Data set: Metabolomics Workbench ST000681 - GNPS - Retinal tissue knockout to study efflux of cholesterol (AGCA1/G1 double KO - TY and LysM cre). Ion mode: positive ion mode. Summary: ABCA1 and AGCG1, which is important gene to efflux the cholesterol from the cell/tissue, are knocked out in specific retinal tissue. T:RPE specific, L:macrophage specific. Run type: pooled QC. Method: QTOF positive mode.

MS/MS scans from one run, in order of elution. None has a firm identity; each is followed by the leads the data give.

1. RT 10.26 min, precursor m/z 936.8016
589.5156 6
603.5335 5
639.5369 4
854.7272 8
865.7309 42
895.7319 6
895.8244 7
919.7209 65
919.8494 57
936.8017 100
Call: Ion formula probably C60H106NO6+.

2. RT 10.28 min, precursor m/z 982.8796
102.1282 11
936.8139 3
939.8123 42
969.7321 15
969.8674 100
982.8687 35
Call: Ion formula probably C63H116NO6+. Confidence 0.51.
Peak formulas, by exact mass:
- 982.8687: C63H116NO6+ (precursor)
- 969.8674: C62H115NO6+•

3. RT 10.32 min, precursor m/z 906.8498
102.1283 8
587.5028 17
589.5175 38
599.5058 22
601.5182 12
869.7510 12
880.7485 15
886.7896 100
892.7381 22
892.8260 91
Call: Ion formula probably C57H112NO6+. This spectrum alone may not be enough to confirm it.
